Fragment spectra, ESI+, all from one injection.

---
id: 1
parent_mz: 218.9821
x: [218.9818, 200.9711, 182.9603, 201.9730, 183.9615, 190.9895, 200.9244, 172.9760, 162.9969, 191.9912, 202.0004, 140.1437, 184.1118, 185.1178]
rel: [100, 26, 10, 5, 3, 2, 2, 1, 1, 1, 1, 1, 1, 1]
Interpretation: Likely inorganic or metal-containing ion. (p = 0.80). Retention time: 0.5 min.

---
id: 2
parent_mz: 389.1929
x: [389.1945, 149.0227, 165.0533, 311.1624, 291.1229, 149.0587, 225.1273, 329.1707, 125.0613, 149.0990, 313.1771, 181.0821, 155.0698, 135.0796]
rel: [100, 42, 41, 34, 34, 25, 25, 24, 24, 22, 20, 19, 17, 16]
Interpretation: Mass differences fit C2H4O2 to 329.1707. By mass alone: 125.0613 C7H9O2+. Retention time: 2.0 min.

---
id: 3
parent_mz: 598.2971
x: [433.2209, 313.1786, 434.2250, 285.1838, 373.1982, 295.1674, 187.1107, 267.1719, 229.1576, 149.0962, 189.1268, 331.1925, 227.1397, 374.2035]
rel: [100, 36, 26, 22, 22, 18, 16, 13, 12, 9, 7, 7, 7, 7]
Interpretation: C33H44NO9+; most likely C33H40O9 as [M+NH4]+. No structure assigned. A better scan would help confirm this. (p = 0.87). Retention time: 4.2 min.
Peak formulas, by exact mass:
  433.2209 C24H33O7+
  373.1982 C22H29O5+
  313.1786 C20H25O3+
  295.1674 C20H23O2+
  285.1838 C19H25O2+
  267.1719 C19H23O+
  229.1576 C16H21O+
  189.1268 C13H17O+
  187.1107 C13H15O+
  149.0962 C10H13O+

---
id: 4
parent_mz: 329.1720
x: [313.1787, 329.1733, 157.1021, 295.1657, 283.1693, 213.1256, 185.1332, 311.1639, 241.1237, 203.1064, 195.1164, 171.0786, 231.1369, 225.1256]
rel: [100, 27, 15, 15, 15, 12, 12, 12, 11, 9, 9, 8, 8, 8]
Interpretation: Ion formula probably C20H25O4+. Retention time: 2.7 min.

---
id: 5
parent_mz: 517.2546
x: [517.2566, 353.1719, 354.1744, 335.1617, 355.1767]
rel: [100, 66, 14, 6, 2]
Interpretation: C30H38NaO6+; most likely C30H38O6 as [M+Na]+. No structure assigned. This ion alone may not settle the call. (p = 0.85). Retention time: 5.0 min.

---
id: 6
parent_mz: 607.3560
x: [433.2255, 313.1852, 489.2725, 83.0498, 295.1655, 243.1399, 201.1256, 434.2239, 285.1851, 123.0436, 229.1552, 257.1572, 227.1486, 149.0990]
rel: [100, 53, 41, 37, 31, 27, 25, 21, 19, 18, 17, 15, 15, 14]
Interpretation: Ion formula probably C32H51N2O9+. This ion alone may not settle the call. (p = 0.55). Retention time: 4.3 min.
Peak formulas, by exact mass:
  489.2725 C30H37N2O4+
  433.2255 C24H33O7+
  313.1852 C13H29O8+
  285.1851 C19H25O2+
  243.1399 C16H19O2+
  229.1552 C11H21N2O3+
  201.1256 C14H17O+
  123.0436 C7H7O2+
  83.0498 C5H7O+

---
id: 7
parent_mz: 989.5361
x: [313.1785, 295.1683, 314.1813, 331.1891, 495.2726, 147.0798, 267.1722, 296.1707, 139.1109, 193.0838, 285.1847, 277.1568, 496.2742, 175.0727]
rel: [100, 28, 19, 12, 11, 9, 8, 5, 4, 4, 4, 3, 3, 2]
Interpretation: Ion formula probably C60H77O12+. This ion alone may not settle the call. (p = 0.72). Retention time: 5.0 min.
Peak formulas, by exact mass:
  331.1891 C20H27O4+
  313.1785 C20H25O3+
  295.1683 C20H23O2+
  267.1722 C19H23O+
  147.0798 C10H11O+
  139.1109 C9H15O+

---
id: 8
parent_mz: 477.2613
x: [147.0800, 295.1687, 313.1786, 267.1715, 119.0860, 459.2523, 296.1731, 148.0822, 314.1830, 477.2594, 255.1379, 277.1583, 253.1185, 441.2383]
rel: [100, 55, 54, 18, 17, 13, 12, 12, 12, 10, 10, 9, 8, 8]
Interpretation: Ranked ion formulas (unconfirmed): C23H42O8P+ (95% of fragment height). The first would be C23H41O8P as [M+H]+. If C23H42O8P+: peaks explained: 459.2523 C23H40O7P+, 441.2383 C23H38O6P+, 277.1583 C13H26O4P+, 267.1715 C12H28O4P+, 253.1185 C10H22O5P+, 147.0800 C10H11O+, 119.0860 C9H11+. Mass differences fit H2O to 459.2523. Retention time: 5.2 min.

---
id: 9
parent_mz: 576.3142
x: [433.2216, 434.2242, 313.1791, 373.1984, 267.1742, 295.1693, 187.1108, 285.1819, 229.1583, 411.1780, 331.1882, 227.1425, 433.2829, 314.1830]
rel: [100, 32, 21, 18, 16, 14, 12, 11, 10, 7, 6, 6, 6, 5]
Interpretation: Ranked ion formulas (unconfirmed): C31H46NO9+ (96% of fragment height). Retention time: 4.1 min.

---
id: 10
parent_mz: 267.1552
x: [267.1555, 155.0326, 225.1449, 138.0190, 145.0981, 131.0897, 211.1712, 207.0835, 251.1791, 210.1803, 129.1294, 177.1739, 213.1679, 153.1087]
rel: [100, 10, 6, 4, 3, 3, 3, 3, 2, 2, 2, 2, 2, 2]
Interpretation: Mass differences fit C2H2O to 225.1449. Retention time: 1.7 min.

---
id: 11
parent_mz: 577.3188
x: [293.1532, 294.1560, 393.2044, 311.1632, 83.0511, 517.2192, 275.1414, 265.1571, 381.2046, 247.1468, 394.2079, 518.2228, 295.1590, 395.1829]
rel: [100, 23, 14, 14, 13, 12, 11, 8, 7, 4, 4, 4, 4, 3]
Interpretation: C31H46NO9+; most likely C31H42O9 as [M+NH4]+. No structure assigned. Class: Prenol lipids. What was isolated is the M+1 isotope of that ion. (p = 0.88). Retention time: 3.4 min.

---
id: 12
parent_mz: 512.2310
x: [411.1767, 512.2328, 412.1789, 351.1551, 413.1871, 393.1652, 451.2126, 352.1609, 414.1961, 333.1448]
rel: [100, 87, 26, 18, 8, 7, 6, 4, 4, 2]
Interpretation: Ranked ion formulas (unconfirmed): C21H38NO13+ (100% of fragment height). Retention time: 2.1 min.

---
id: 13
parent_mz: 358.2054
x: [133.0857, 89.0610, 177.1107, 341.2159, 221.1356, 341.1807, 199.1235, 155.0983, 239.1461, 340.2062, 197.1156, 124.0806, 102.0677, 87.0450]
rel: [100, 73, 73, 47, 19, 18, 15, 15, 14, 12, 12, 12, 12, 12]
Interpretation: Ranked ion formulas (unconfirmed): C14H32NO9+ (76% of fragment height). Mass differences fit NH3 to 341.1807. By mass alone: 89.0610 C4H9O2+, 87.0450 C4H7O2+. Retention time: 0.5 min.

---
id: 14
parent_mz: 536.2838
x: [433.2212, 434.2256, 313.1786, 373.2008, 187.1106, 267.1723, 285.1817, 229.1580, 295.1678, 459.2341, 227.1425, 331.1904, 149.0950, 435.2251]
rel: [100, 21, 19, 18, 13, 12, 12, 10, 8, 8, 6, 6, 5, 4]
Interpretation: C28H42NO9+; most likely C28H38O9 as [M+NH4]+. No structure assigned. A better scan would help confirm this. (p = 0.82). Retention time: 2.5 min.
Peak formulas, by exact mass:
  459.2341 C26H35O7+ loss of C2H7NO2
  433.2212 C24H33O7+
  373.2008 C22H29O5+
  331.1904 C20H27O4+
  313.1786 C20H25O3+
  295.1678 C20H23O2+
  285.1817 C19H25O2+
  267.1723 C19H23O+
  229.1580 C16H21O+
  227.1425 C16H19O+
  187.1106 C13H15O+
  149.0950 C10H13O+

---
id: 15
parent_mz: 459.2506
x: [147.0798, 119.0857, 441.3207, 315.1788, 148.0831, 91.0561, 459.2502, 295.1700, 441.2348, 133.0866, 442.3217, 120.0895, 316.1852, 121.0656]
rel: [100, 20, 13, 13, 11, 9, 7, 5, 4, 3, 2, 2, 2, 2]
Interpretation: Ranked ion formulas (unconfirmed): C25H35N2O6+ (84% of fragment height). Retention time: 5.0 min.

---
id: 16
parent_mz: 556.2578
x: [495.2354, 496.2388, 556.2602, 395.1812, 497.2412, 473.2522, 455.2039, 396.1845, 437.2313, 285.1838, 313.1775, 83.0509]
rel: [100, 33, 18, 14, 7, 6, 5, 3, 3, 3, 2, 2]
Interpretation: Ranked ion formulas (unconfirmed): C27H42NO9S+ (97% of fragment height). Retention time: 3.0 min.

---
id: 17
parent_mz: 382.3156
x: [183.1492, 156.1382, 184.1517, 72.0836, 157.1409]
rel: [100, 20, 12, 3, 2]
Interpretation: Ion formula probably C20H40N5O2+. This ion alone may not settle the call. (p = 0.69). Retention time: 0.7 min.
Peak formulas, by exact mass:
  183.1492 C10H19N2O+
  156.1382 C9H18NO+

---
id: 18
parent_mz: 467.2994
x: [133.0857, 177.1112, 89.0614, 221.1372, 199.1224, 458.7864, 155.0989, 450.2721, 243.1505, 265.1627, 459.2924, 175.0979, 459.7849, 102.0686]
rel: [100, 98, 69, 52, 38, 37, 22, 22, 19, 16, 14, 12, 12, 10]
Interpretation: Mass differences fit NH3 to 450.2721. By mass alone: 89.0614 C4H9O2+. Retention time: 0.6 min.

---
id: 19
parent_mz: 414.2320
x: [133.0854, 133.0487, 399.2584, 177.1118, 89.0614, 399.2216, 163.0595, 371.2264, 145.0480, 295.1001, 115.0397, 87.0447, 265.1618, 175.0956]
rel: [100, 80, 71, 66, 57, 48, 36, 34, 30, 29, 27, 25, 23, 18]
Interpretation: Mass differences fit HNCO to 371.2264. By mass alone: 89.0614 C4H9O2+, 87.0447 C4H7O2+. Retention time: 0.6 min.

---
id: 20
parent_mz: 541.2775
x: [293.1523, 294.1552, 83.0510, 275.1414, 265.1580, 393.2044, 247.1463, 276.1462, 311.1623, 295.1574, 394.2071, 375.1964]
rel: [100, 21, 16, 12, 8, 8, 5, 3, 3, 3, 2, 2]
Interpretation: Ion formula probably C31H41O8+. (p = 0.70). Retention time: 3.4 min.
Ranked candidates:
  CC=C(C)C(=O)OCC1(C)C2C3C=C(COC(C)=O)CC4(O)C(=O)C(C)=CC4C3(O)C(C)CC21OC(=O)C(C)C as [M+H-H2O]+: 9%
  CC=C(C)C(=O)OC12CC(C)C3(O)C(C=C(COC(C)=O)CC4(O)C(=O)C(C)=CC43)C1C2(C)COC(=O)C(C)C as [M+H-H2O]+: 6%
  CC=C(C)C(=O)OCC1(C)C2C3C=C(COC(C)=O)C=C4C(=O)C(C)=CC4C3(O)C(C)CC21OC(=O)C(C)C as [M+H]+ (in silico): 4%
  other: 81%
Peak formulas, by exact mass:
  393.2044 C25H29O4+
  293.1523 C20H21O2+
  275.1414 C20H19O+
  265.1580 C19H21O+
  247.1463 C19H19+

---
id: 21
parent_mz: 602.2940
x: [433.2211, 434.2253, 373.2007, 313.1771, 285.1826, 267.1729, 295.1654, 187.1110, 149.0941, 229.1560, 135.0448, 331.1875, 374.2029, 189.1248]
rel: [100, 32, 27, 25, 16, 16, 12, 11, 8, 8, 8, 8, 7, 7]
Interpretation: Ranked ion formulas (unconfirmed): C30H45NNaO10+ (100% of fragment height). Retention time: 3.5 min.

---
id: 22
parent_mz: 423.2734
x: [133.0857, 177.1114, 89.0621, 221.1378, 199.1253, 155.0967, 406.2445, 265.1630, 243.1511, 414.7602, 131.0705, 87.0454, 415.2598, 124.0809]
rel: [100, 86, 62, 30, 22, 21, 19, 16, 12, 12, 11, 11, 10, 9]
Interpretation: Mass differences fit NH3 to 406.2445. By mass alone: 87.0454 C4H7O2+. Retention time: 0.6 min.

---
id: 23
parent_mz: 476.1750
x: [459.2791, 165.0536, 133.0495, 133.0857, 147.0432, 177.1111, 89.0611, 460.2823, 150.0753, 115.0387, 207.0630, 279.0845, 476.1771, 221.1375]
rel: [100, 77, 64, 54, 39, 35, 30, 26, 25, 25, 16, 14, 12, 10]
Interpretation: Ion formula probably C20H30NO12+. (p = 0.89). Retention time: 0.4 min.
Peak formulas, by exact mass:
  476.1771 C20H30NO12+ precursor
  279.0845 C14H15O6+
  221.1375 C10H21O5+
  207.0630 C11H11O4+
  177.1111 C8H17O4+
  165.0536 C9H9O3+
  150.0753 C5H12NO4+
  147.0432 C9H7O2+
  133.0857 C6H13O3+
  133.0495 C5H9O4+
  115.0387 C5H7O3+
  89.0611 C4H9O2+

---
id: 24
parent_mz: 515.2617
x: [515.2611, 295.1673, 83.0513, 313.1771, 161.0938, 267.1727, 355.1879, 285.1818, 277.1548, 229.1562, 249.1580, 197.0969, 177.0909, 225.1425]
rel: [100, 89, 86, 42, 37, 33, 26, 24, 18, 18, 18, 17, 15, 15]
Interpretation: Ion formula probably C29H39O8+. Class: Prenol lipids. (p = 0.80). Retention time: 2.5 min.
Peak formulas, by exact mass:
  515.2611 C29H39O8+ precursor
  355.1879 C22H27O4+
  313.1771 C20H25O3+
  295.1673 C20H23O2+
  285.1818 C19H25O2+
  267.1727 C19H23O+
  229.1562 C16H21O+
  197.0969 C14H13O+
  177.0909 C11H13O2+

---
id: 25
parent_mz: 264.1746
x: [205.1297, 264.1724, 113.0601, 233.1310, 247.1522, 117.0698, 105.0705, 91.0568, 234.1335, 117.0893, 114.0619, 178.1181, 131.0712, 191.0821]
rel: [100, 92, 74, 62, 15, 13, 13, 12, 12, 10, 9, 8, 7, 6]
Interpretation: The ion is C19H22N+. Some main peaks are unassigned, so the spectrum may be mixed. Retention time: 0.8 min.

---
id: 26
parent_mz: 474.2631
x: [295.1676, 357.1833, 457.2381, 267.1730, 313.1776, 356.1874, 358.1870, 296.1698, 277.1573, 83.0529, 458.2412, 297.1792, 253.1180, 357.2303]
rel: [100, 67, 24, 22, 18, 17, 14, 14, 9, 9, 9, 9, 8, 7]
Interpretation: Ranked ion formulas (unconfirmed): C22H40N3O6S+ (96% of fragment height); C23H41NO7P+ (96% of fragment height). Mass differences fit NH3 to 457.2381. Retention time: 2.8 min.

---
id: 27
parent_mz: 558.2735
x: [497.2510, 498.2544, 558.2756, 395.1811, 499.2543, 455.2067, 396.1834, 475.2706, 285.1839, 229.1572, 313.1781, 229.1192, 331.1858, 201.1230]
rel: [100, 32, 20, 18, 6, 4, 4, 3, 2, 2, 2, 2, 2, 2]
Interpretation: Ranked ion formulas (unconfirmed): C27H44NO9S+ (97% of fragment height). Retention time: 3.6 min.

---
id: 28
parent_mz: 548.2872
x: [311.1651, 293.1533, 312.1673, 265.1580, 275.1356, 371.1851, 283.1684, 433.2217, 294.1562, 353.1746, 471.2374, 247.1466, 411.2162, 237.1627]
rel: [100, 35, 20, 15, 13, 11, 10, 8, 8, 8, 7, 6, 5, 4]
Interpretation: C29H42NO9+; most likely C29H38O9 as [M+NH4]+. No structure assigned. Class: Prenol lipids. A better scan would help confirm this. (p = 0.89). Retention time: 3.3 min.
Peak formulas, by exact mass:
  471.2374 C27H35O7+ loss of C2H7NO2
  433.2217 C24H33O7+
  411.2162 C25H31O5+
  371.1851 C22H27O5+
  353.1746 C22H25O4+
  311.1651 C20H23O3+
  293.1533 C20H21O2+
  283.1684 C19H23O2+
  265.1580 C19H21O+
  247.1466 C19H19+
  237.1627 C18H21+

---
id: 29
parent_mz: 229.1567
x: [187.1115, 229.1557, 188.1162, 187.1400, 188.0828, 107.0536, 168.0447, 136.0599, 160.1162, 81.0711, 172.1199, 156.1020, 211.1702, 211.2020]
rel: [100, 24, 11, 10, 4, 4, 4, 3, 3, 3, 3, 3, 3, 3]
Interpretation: Ranked ion formulas (unconfirmed): C16H21O+ (33% of fragment height). Retention time: 3.1 min.

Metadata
Source given for the study: eudicotyledons
Instrument: Maxis II q-TOF
Preparation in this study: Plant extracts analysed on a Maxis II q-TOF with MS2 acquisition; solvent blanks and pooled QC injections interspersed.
Run details: material: main branch
Dataset: Various plant parts
Accession: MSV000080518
